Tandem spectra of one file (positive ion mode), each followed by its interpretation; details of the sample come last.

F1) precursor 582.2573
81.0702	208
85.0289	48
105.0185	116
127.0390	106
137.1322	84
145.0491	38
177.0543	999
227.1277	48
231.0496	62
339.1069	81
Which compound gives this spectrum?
By mass alone: 137.1322 C10H17+, 127.0390 C6H7O3+, 105.0185 C3H5O4+, 81.0702 C6H9+. No confident formula. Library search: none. Elutes at 326 s.

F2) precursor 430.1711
85.0288	779 [C4H5O2+]
97.0287	278 [C5H5O2+]
99.0443	138 [C5H7O2+]
105.0184	413 [C3H5O4+]
108.0446	107
109.0286	325 [C6H5O2+]
127.0389	999 [C6H7O3+]
145.0493	570 [C6H9O4+]
159.0285	361 [C6H7O5+]
231.0496	200 [C9H11O7+ (loss of C10H17NO3)]
Annotation?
Tentatively C=CCc1ccc(OC2OC(COC(=O)CC(=O)O)C(O)C(O)C2O)c(OC)c1 or a related isomer (C19H24O10, [M+NH4]+). Elutes at 329 s.
Structure candidates for C19H24O10 [M+NH4]+, most likely first: C=CCc1ccc(OC2OC(COC(=O)CC(=O)O)C(O)C(O)C2O)c(OC)c1, p=0.26 | not listed, p=0.74

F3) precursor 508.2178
120.0444	999
127.0389	34
138.0547	295
264.0861	50 [C13H14NO5+]
282.0966	162 [C13H16NO6+]
Best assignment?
Best ion formula, uncertain: C25H34NO10+. This scan alone may not settle the call. Elutes at 329 s.

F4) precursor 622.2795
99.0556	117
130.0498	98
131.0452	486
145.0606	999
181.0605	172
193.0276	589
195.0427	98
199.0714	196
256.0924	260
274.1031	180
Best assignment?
By mass alone: 145.0606 C5H9N2O3+, 130.0498 C5H8NO3+, 99.0556 C4H7N2O+. No confident formula. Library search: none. Elutes at 331 s.

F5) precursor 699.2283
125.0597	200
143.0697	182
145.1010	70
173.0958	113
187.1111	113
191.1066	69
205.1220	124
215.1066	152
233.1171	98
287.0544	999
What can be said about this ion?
Tentative formulas, best first: C35H39O15+ (score 0.80, explains 81%). Top candidate: [M+H]+ of C35H38O15. If C35H39O15+: fragments: 287.0544 C15H11O6+, 233.1171 C14H17O3+, 215.1066 C14H15O2+, 205.1220 C13H17O2+, 191.1066 C12H15O2+, 187.1111 C13H15O+, 173.0958 C12H13O+, 145.1010 C11H13+, 143.0697 C7H11O3+, 125.0597 C7H9O2+. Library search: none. Elutes at 332 s.

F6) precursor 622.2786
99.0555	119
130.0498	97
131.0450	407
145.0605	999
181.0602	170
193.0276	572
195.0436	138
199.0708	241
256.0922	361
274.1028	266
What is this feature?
By mass alone: 145.0605 C5H9N2O3+, 130.0498 C5H8NO3+, 99.0555 C4H7N2O+. Tentative formulas, best first: C30H44N3O9S+ (score 0.17, explains 98%). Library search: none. Elutes at 332 s.

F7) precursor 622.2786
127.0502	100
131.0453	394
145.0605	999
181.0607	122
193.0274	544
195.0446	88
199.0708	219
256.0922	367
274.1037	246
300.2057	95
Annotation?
By mass alone: 145.0605 C5H9N2O3+, 127.0502 C5H7N2O2+. No confident formula. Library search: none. Elutes at 333 s.

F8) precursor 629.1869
139.0387	271 [C7H7O3+]
181.0490	462 [C9H9O4+]
257.0811	115 [C15H13O4+]
283.0604	346 [C16H11O5+]
285.0757	999 [C16H13O5+]
311.0531	402
339.1218	324 [C20H19O5+]
367.1170	280 [C21H19O6+]
465.1190	132 [C25H21O9+ (loss of C6H12O5)]
483.1254	101
Which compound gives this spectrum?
Ion C31H33O14+, likely [M+H]+ of C31H32O14; structure open. This scan alone may not settle the call. Elutes at 343 s.

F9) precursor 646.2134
139.0392	261 [C7H7O3+]
181.0491	999 [C9H9O4+]
283.0598	376 [C16H11O5+]
285.0749	944 [C16H13O5+]
311.0537	790
339.0492	346 [C18H11O7+]
339.1245	342 [C23H17NO2+•]
357.0606	239 [C18H13O8+]
367.1167	543 [C21H19O6+]
465.1205	218 [C28H19NO6+•]
What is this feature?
Best ion formula, uncertain: C31H36NO14+. Another ion of the same compound would help confirm this. Elutes at 343 s.

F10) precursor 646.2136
139.0387	404 [C7H7O3+]
175.0386	206 [C10H7O3+]
181.0493	999 [C9H9O4+]
239.0703	186 [C15H11O3+]
283.0594	380 [C16H11O5+]
285.0751	460 [C16H13O5+]
311.0546	976 [C17H11O6+]
329.0654	216 [C17H13O7+]
339.0494	599 [C18H11O7+]
357.0598	626 [C18H13O8+]
Which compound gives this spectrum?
Best ion formula, uncertain: C31H36NO14+. Another ion of the same compound would help confirm this. Elutes at 344 s.

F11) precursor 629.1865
135.0439	182 [C8H7O2+]
139.0388	390 [C7H7O3+]
147.0437	185 [C9H7O2+]
181.0490	733 [C9H9O4+]
239.0696	257 [C15H11O3+]
283.0601	434 [C16H11O5+]
285.0760	338 [C16H13O5+]
311.0543	999 [C17H11O6+]
339.0497	428 [C18H11O7+]
357.0597	289 [C18H13O8+]
What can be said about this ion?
Ion C31H33O14+, likely [M+H]+ of C31H32O14; structure open. Elutes at 346 s.

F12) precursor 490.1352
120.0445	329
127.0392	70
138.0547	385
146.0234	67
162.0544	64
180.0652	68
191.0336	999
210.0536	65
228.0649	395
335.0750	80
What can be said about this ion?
By mass alone: 138.0547 C7H8NO2+, 127.0392 C6H7O3+. Tentative formulas, best first: C23H24NO11+ (score 0.30, explains 82%). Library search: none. Elutes at 347 s.

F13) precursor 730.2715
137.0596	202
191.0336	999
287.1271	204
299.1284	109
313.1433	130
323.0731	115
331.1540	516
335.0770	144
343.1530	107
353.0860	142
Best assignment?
By mass alone: 137.0596 C8H9O2+. Tentative formulas, best first: C36H44NO15+ (score 0.13, explains 83%). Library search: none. Elutes at 351 s.

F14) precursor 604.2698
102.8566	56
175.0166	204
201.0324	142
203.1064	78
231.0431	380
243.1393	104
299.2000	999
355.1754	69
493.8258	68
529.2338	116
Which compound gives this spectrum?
No confident formula. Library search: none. Elutes at 357 s.

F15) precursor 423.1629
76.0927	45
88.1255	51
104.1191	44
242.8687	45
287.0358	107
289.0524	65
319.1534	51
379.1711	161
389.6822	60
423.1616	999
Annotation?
Composition C19H28NaO9+; not identified further. This scan alone may not settle the call. Elutes at 359 s.

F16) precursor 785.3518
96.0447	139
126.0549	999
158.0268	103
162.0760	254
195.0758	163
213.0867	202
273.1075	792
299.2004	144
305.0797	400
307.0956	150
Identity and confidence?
By mass alone: 162.0760 C6H12NO4+, 126.0549 C6H8NO2+, 96.0447 C5H6NO+. No confident formula. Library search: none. Elutes at 364 s.

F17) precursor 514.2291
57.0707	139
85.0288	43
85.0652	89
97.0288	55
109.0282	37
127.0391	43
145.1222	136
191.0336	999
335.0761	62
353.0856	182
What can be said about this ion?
By mass alone: 145.1222 C8H17O2+, 97.0288 C5H5O2+, 85.0652 C5H9O+. Tentative formulas, best first: C24H36NO11+ (score 0.20, explains 75%). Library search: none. Elutes at 368 s.

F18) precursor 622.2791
130.0495	90 [C5H8NO3+]
145.0606	597 [C5H9N2O3+]
177.0326	999
179.0479	338 [C5H11N2O3S+]
274.1030	93 [C10H16N3O6+]
297.1841	101
306.0749	178
308.0907	167
315.1940	166
493.2382	122
Identity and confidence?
Ion C28H45N3NaO9S+, likely [M+Na]+ of C28H45N3O9S; structure open. This scan alone may not settle the call. Elutes at 369 s.

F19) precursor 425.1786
59.0498	250 [C3H7O+]
81.0703	56 [C6H9+]
117.0908	112 [C6H13O2+]
127.0002	143 [C3H4NaO4+]
185.0419	160 [C6H10NaO5+]
245.0613	47
287.0370	383 [C9H12NaO9+ (loss of C10H18)]
289.0522	432 [C9H14NaO9+ (loss of C10H16)]
381.1874	45 [C18H30NaO7+ (loss of CO2)]
425.1773	999 [precursor]
What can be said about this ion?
Ion C19H30NaO9+, likely [M+Na]+ of C19H30O9; structure open. This scan alone may not settle the call. Elutes at 372 s.
Structure candidates for C19H30O9 [M+Na]+, most likely first: C=CC(C)(CCC=C(C)C)OC1OC(COC(=O)CC(=O)O)C(O)C(O)C1O, p=0.21 | CC(C)=CCCC(C)=CCOC1OC(COC(=O)CC(=O)O)C(O)C(O)C1O, p=0.15 | not listed, p=0.64

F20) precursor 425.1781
59.0498	32 [C3H7O+]
81.0704	36 [C6H9+]
127.0005	83 [C3H4NaO4+]
185.0418	62 [C6H10NaO5+]
245.0626	44 [C8H14NaO7+ (loss of C11H16O2)]
271.0414	25 [C9H12NaO8+ (loss of C10H18O)]
287.0368	238 [C9H12NaO9+ (loss of C10H18)]
289.0523	352 [C9H14NaO9+ (loss of C10H16)]
381.1878	140 [C18H30NaO7+ (loss of CO2)]
425.1773	999 [precursor]
What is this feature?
Tentatively C=CC(C)(CCC=C(C)C)OC1OC(COC(=O)CC(=O)O)C(O)C(O)C1O or a related isomer (C19H30O9, [M+Na]+). Elutes at 374 s.
Structure candidates for C19H30O9 [M+Na]+, most likely first: C=CC(C)(CCC=C(C)C)OC1OC(COC(=O)CC(=O)O)C(O)C(O)C1O, p=0.40 | CC(C)=CCCC(C)=CCOC1OC(COC(=O)CC(=O)O)C(O)C(O)C1O, p=0.19 | not listed, p=0.41

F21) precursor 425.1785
59.0498	83 [C3H7O+]
81.0700	47 [C6H9+]
117.0911	52 [C6H13O2+]
127.0003	68 [C3H4NaO4+]
243.0477	40 [C8H12NaO7+ (loss of C11H18O2)]
246.1909	38
287.0367	168 [C9H12NaO9+ (loss of C10H18)]
289.0526	337 [C9H14NaO9+ (loss of C10H16)]
381.1870	213 [C18H30NaO7+ (loss of CO2)]
425.1769	999 [precursor]
What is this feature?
Ion C19H30NaO9+, likely [M+Na]+ of C19H30O9; structure open. This scan alone may not settle the call. Elutes at 375 s.
Structure candidates for C19H30O9 [M+Na]+, most likely first: C=CC(C)(CCC=C(C)C)OC1OC(COC(=O)CC(=O)O)C(O)C(O)C1O, p=0.21 | CC(C)=CCCC(C)=CCOC1OC(COC(=O)CC(=O)O)C(O)C(O)C1O, p=0.15 | not listed, p=0.64

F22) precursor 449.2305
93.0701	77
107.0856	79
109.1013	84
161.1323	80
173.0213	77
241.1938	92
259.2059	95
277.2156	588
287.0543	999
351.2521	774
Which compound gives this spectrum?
By mass alone: 161.1323 C12H17+, 109.1013 C8H13+, 107.0856 C8H11+, 93.0701 C7H9+. No confident formula. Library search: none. Elutes at 388 s.

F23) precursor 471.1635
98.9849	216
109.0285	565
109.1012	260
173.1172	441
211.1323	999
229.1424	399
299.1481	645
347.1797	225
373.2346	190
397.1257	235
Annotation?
By mass alone: 173.1172 C9H17O3+, 109.1012 C8H13+, 109.0285 C6H5O2+. No confident formula. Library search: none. Elutes at 389 s.

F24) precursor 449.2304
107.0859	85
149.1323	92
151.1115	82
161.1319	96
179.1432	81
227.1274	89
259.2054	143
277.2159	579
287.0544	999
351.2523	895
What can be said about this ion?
Losses from the precursor: H3PO4 to 351.2523. By mass alone: 151.1115 C10H15O+, 149.1323 C11H17+, 107.0859 C8H11+. No confident formula. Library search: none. Elutes at 389 s.

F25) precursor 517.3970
171.0760	836 [C7H11N2O3+]
172.1075	801 [C7H14N3O2+]
173.0919	999 [C7H13N2O3+]
190.1179	336 [C7H16N3O3+]
214.1186	268 [C9H16N3O3+]
268.2631	746 [C17H34NO+]
286.2733	588 [C17H36NO2+]
292.2630	347 [C19H34NO+]
293.2475	228 [C19H33O2+]
517.3957	984 [precursor]
Annotation?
Best ion formula, uncertain: C26H53N4O6+. Elutes at 389 s.

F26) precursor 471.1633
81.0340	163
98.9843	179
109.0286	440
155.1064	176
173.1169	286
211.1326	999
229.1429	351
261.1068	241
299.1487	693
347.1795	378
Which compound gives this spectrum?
By mass alone: 173.1169 C9H17O3+, 155.1064 C9H15O2+, 109.0286 C6H5O2+. No confident formula. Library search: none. Elutes at 389 s.

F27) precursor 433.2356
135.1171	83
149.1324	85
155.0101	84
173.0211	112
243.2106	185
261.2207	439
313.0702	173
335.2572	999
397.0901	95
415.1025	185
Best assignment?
By mass alone: 149.1324 C11H17+, 135.1171 C10H15+. Tentative formulas, best first: C21H38O7P+ (score 0.45, explains 62%). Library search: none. Elutes at 390 s.

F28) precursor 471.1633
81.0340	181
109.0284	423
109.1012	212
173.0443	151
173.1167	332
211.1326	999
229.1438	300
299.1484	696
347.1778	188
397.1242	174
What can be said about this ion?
By mass alone: 173.1167 C9H17O3+, 173.0443 C7H9O5+, 109.1012 C8H13+, 109.0284 C6H5O2+. No confident formula. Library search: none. Elutes at 390 s.

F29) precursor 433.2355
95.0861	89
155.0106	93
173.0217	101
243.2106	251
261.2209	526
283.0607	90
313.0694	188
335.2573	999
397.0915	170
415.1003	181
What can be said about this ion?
Tentative formulas, best first: C21H38O7P+ (score 0.77, explains 52%). Top candidate: [M+H]+ of C21H37O7P. If C21H38O7P+: peaks explained: 335.2573 C21H35O3+, 261.2209 C18H29O+, 243.2106 C18H27+, 173.0217 C3H10O6P+, 155.0106 C3H8O5P+, 95.0861 C7H11+. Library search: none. Elutes at 390 s.

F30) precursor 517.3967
171.0760	654 [C7H11N2O3+]
172.1078	610 [C7H14N3O2+]
173.0919	650 [C7H13N2O3+]
190.1182	332 [C7H16N3O3+]
214.1183	256 [C9H16N3O3+]
268.2633	578 [C17H34NO+]
286.2735	546 [C17H36NO2+]
292.2645	292
499.3847	183 [C26H51N4O5+ (loss of H2O)]
517.3962	999 [precursor]
Best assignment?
Best ion formula, uncertain: C26H53N4O6+. Elutes at 391 s.

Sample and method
Organism: Plectranthus bipinnatus
MS platform: Orbitrap Fusion
This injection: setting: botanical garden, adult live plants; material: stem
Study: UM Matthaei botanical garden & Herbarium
